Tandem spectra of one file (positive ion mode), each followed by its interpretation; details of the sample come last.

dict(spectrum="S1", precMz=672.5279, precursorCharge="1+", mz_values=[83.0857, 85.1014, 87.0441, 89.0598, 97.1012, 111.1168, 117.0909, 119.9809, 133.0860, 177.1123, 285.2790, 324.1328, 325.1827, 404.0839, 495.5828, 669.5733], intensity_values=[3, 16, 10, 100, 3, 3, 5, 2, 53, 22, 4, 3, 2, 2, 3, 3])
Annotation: Tentatively CCCCCCCCCCCCCCOCCOCCOCCOCCOCCOCCOCCOCCOCCOCCO or a related isomer (C34H70O11, [M+NH4]+). A better scan would help confirm this. (p = 0.50). Elutes at 340 s.
Structure candidates for C34H70O11 [M+NH4]+, most likely first: CCCCCCCCCCCCCCOCCOCCOCCOCCOCCOCCOCCOCCOCCOCCO, p=0.50; none of these, p=0.50
Annotated peaks: m/z 177.1123 C8H17O4+; m/z 133.0860 C6H13O3+; m/z 117.0909 C6H13O2+; m/z 89.0598 C4H9O2+; m/z 87.0441 C4H7O2+; m/z 85.1014 C6H13+

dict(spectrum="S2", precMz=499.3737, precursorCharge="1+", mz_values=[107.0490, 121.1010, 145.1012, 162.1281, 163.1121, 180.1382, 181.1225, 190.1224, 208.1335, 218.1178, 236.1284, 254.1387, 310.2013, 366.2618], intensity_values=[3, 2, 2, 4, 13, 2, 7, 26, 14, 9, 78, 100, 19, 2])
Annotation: Tentative composition C27H51N2O6+. (p = 0.61). Elutes at 340 s.
Annotated peaks: m/z 310.2013 C17H28NO4+; m/z 254.1387 C13H20NO4+; m/z 236.1284 C13H18NO3+; m/z 218.1178 C13H16NO2+; m/z 208.1335 C12H18NO2+; m/z 190.1224 C12H16NO+; m/z 181.1225 C11H17O2+; m/z 163.1121 C11H15O+

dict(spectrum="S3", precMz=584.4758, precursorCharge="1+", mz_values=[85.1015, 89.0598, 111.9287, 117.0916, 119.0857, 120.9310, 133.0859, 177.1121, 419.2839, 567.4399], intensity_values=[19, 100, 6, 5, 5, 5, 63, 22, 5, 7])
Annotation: Tentatively CCCCCCCCCCCCCCOCCOCCOCCOCCOCCOCCOCCOCCO or a related isomer (C30H62O9, [M+NH4]+). (p = 0.58). Elutes at 341 s.
Structure candidates for C30H62O9 [M+NH4]+, most likely first: CCCCCCCCCCCCCCOCCOCCOCCOCCOCCOCCOCCOCCO, p=0.58; none of these, p=0.42
Annotated peaks: m/z 177.1121 C8H17O4+; m/z 133.0859 C6H13O3+; m/z 119.0857 C9H11+; m/z 117.0916 C6H13O2+; m/z 89.0598 C4H9O2+; m/z 85.1015 C6H13+

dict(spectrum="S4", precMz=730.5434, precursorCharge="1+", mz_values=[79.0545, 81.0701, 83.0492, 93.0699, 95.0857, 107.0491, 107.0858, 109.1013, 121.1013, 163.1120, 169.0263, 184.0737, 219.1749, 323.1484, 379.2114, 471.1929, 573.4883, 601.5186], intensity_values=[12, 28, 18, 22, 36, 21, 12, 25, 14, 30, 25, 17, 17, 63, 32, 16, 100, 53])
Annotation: C40H77NO8P+; most likely C40H73O8P as [M+NH4]+. No structure assigned. Likely class: Glycerophospholipids. (p = 0.90). Elutes at 342 s.
Structure candidates for C40H73O8P [M+NH4]+, most likely first: CCC=CCC=CCC=CCCCCCCCCCC(=O)OC(COC(=O)CCCCCCCCCCCCCCC)COP(=O)(O)OC, p=0.10; CCC=CCC=CCC=CCCCCCCCC(=O)OC(COC(=O)CCCCCCCCCCCCCCC)COP(=O)(O)OCCC (in silico), p=0.05; CCC=CCC=CCC=CCCCCCCCC(=O)OC(COC(=O)CCCCCCCCCCCCCCCCC)COP(=O)(O)OC, p=0.04; none of these, p=0.81
Annotated peaks: m/z 601.5186 C39H69O4+; m/z 573.4883 C37H65O4+; m/z 219.1749 C15H23O+; m/z 184.0737 C5H15NO4P+; m/z 169.0263 C4H10O5P+; m/z 163.1120 C11H15O+; m/z 121.1013 C9H13+; m/z 109.1013 C8H13+; m/z 107.0858 C8H11+; m/z 107.0491 C7H7O+; m/z 95.0857 C7H11+; m/z 93.0699 C7H9+; m/z 83.0492 C5H7O+; m/z 81.0701 C6H9+; m/z 79.0545 C6H7+

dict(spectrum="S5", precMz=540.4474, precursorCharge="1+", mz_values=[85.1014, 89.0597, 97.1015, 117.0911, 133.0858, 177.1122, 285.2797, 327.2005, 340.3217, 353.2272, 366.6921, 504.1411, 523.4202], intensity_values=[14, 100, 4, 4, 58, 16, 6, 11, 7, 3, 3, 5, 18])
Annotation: Tentatively CCCCCCCCCCCCCCOCCOCCOCCOCCOCCOCCOCCO or a related isomer (C28H58O8, [M+NH4]+). (p = 0.58). Elutes at 342 s.
Structure candidates for C28H58O8 [M+NH4]+, most likely first: CCCCCCCCCCCCCCOCCOCCOCCOCCOCCOCCOCCO, p=0.58; none of these, p=0.42
Annotated peaks: m/z 523.4202 C28H59O8+ loss of NH3; m/z 327.2005 C14H31O8+; m/z 285.2797 C18H37O2+; m/z 117.0911 C6H13O2+; m/z 97.1015 C7H13+; m/z 85.1014 C6H13+

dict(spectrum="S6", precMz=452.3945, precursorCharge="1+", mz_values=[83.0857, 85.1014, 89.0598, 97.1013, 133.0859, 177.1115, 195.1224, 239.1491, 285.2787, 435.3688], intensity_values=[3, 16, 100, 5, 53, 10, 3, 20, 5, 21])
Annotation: Tentatively CCCCCCCCCCCCCCOCCOCCOCCOCCOCCO or a related isomer (C24H50O6, [M+NH4]+). (p = 0.54). Elutes at 342 s.
Structure candidates for C24H50O6 [M+NH4]+, most likely first: CCCCCCCCCCCCCCOCCOCCOCCOCCOCCO, p=0.54; none of these, p=0.46
Annotated peaks: m/z 435.3688 C24H51O6+ loss of NH3; m/z 239.1491 C10H23O6+; m/z 97.1013 C7H13+; m/z 85.1014 C6H13+

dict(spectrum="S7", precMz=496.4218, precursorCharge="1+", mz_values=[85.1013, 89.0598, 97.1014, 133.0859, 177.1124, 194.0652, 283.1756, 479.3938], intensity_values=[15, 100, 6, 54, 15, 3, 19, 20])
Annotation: Tentatively 3,6,9,12,15,18-Hexaoxadotriacontan-1-ol, CCCCCCCCCCCCCCOCCOCCOCCOCCOCCOCCO or a related isomer (C26H54O7, [M+NH4]+). (p = 0.59). Elutes at 342 s.
Structure candidates for C26H54O7 [M+NH4]+, most likely first: 3,6,9,12,15,18-Hexaoxadotriacontan-1-ol, CCCCCCCCCCCCCCOCCOCCOCCOCCOCCOCCO, p=0.59; none of these, p=0.41
Annotated peaks: m/z 479.3938 C26H55O7+ loss of NH3; m/z 283.1756 C12H27O7+; m/z 97.1014 C7H13+; m/z 85.1013 C6H13+

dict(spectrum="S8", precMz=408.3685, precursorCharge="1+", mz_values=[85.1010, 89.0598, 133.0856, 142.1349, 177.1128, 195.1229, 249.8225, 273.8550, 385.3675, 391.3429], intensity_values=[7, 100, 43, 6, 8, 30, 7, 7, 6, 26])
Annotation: Tentatively 2-[2-[2-(2-tetradecoxyethoxy)ethoxy]ethoxy]ethanol, CCCCCCCCCCCCCCOCCOCCOCCOCCO or a related isomer (C22H46O5, [M+NH4]+). (p = 0.62). Elutes at 343 s.
Structure candidates for C22H46O5 [M+NH4]+, most likely first: 2-[2-[2-(2-tetradecoxyethoxy)ethoxy]ethoxy]ethanol, CCCCCCCCCCCCCCOCCOCCOCCOCCO, p=0.62; none of these, p=0.38
Annotated peaks: m/z 391.3429 C22H47O5+ loss of NH3; m/z 195.1229 C8H19O5+; m/z 85.1010 C6H13+

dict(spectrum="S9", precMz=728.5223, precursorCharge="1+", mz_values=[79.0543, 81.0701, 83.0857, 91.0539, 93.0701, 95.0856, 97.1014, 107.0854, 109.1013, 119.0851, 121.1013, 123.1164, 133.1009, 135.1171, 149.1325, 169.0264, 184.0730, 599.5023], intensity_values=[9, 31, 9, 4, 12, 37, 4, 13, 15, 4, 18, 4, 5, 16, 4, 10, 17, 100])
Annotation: Tentative composition C40H75NO8P+. Likely class: Glycerophospholipids. (p = 0.85). Elutes at 345 s.
Annotated peaks: m/z 599.5023 C39H67O4+; m/z 184.0730 C5H15NO4P+; m/z 169.0264 C4H10O5P+; m/z 149.1325 C11H17+; m/z 135.1171 C10H15+; m/z 133.1009 C10H13+; m/z 121.1013 C9H13+; m/z 119.0851 C9H11+; m/z 109.1013 C8H13+; m/z 107.0854 C8H11+; m/z 97.1014 C7H13+; m/z 95.0856 C7H11+; m/z 93.0701 C7H9+; m/z 91.0539 C7H7+; m/z 83.0857 C6H11+; m/z 81.0701 C6H9+; m/z 79.0543 C6H7+

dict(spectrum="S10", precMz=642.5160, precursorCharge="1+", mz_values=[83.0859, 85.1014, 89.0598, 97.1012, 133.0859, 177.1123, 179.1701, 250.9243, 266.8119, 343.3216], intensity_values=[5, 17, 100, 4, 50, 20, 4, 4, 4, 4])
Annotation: C33H72NO10+; most likely C33H68O10 as [M+NH4]+. No structure assigned. (p = 0.84). Elutes at 347 s.
Structure candidates for C33H68O10 [M+NH4]+, most likely first: CCCCCCCCCCCCCCCOCCOCCOCCOCCOCCOCCOCCOCCOCCO, p=0.46; CCCCCCCCCCCCCC(C)OCCOCCOCCOCCOCCOCCOCCOCCOCCO (in silico), p=0.03; none of these, p=0.51
Annotated peaks: m/z 177.1123 C8H17O4+; m/z 133.0859 C6H13O3+; m/z 89.0598 C4H9O2+; m/z 85.1014 C6H13+; m/z 83.0859 C6H11+

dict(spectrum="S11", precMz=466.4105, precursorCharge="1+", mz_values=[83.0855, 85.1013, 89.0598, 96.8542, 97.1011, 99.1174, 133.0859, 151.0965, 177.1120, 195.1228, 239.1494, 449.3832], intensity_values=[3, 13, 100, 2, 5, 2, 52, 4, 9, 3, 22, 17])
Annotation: Tentatively CCCCCCCCCCCCCCCOCCOCCOCCOCCOCCO or a related isomer (C25H52O6, [M+NH4]+). (p = 0.53). Elutes at 349 s.
Structure candidates for C25H52O6 [M+NH4]+, most likely first: CCCCCCCCCCCCCCCOCCOCCOCCOCCOCCO, p=0.53; none of these, p=0.47
Annotated peaks: m/z 449.3832 C25H53O6+ loss of NH3; m/z 239.1494 C10H23O6+; m/z 151.0965 C6H15O4+; m/z 97.1011 C7H13+; m/z 85.1013 C6H13+

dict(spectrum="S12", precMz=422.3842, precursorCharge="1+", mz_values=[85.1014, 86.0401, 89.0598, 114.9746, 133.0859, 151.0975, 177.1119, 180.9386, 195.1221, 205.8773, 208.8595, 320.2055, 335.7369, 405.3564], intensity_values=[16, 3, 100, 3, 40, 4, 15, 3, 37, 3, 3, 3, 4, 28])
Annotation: Tentatively 2-[2-[2-(2-pentadecoxyethoxy)ethoxy]ethoxy]ethanol, CCCCCCCCCCCCCCCOCCOCCOCCOCCO or a related isomer (C23H48O5, [M+NH4]+). Likely class: Organooxygen compounds. (p = 0.50). Elutes at 349 s.
Structure candidates for C23H48O5 [M+NH4]+, most likely first: 2-[2-[2-(2-pentadecoxyethoxy)ethoxy]ethoxy]ethanol, CCCCCCCCCCCCCCCOCCOCCOCCOCCO, p=0.50; none of these, p=0.50
Annotated peaks: m/z 405.3564 C23H49O5+ loss of NH3; m/z 195.1221 C8H19O5+; m/z 85.1014 C6H13+

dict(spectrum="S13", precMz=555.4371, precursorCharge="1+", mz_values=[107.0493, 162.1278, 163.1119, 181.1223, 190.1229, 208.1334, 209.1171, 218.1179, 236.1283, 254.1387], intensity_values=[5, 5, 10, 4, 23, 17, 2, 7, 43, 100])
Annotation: Tentative composition C31H59N2O6+. (p = 0.57). Elutes at 353 s.
Annotated peaks: m/z 254.1387 C13H20NO4+; m/z 236.1283 C13H18NO3+; m/z 218.1179 C13H16NO2+; m/z 208.1334 C12H18NO2+; m/z 190.1229 C12H16NO+; m/z 181.1223 C11H17O2+; m/z 163.1119 C11H15O+; m/z 162.1278 C11H16N+; m/z 107.0493 C7H7O+

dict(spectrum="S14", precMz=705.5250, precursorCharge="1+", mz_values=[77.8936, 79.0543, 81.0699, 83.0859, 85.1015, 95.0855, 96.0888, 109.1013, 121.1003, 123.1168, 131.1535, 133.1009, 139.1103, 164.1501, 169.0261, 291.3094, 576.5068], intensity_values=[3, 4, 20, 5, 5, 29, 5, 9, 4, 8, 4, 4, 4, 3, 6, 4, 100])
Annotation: Tentative composition C38H75NO8P+. The selected precursor is its M+1 isotope peak. Elutes at 354 s.

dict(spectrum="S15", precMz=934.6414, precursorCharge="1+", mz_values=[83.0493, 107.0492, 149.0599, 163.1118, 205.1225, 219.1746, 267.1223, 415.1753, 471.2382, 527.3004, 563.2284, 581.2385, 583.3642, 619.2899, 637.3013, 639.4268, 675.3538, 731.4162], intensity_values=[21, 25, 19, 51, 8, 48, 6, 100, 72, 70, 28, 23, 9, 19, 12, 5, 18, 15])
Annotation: [M+NH4]+ of C56H84O10, probably CC(C)(C)c1cc(CCC(=O)OCC(CO)(COC(=O)CCc2cc(C(C)(C)C)c(O)c(C(C)(C)C)c2)COC(=O)CCc2cc(C(C)(C)C)c(O)c(C(C)(C)C)c2)cc(C(C)(C)C)c1O. (p = 0.75). Elutes at 357 s.
Structure candidates for C56H84O10 [M+NH4]+, most likely first: CC(C)(C)c1cc(CCC(=O)OCC(CO)(COC(=O)CCc2cc(C(C)(C)C)c(O)c(C(C)(C)C)c2)COC(=O)CCc2cc(C(C)(C)C)c(O)c(C(C)(C)C)c2)cc(C(C)(C)C)c1O, p=0.75; none of these, p=0.25
Annotated peaks: m/z 639.4268 C39H59O7+; m/z 637.3013 C36H45O10+; m/z 583.3642 C35H51O7+; m/z 581.2385 C32H37O10+; m/z 527.3004 C31H43O7+; m/z 471.2382 C27H35O7+; m/z 415.1753 C23H27O7+; m/z 267.1223 C14H19O5+; m/z 219.1746 C15H23O+; m/z 205.1225 C13H17O2+; m/z 163.1118 C11H15O+; m/z 149.0599 C9H9O2+; m/z 107.0492 C7H7O+ hydroxybenzyl; m/z 83.0493 C5H7O+

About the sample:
Source: Cucumis melo
Acquired on: Q Exactive
Run details: material: root; treatment: Pseudomonas 1606 and 3610 together
Dataset: bacterized plants
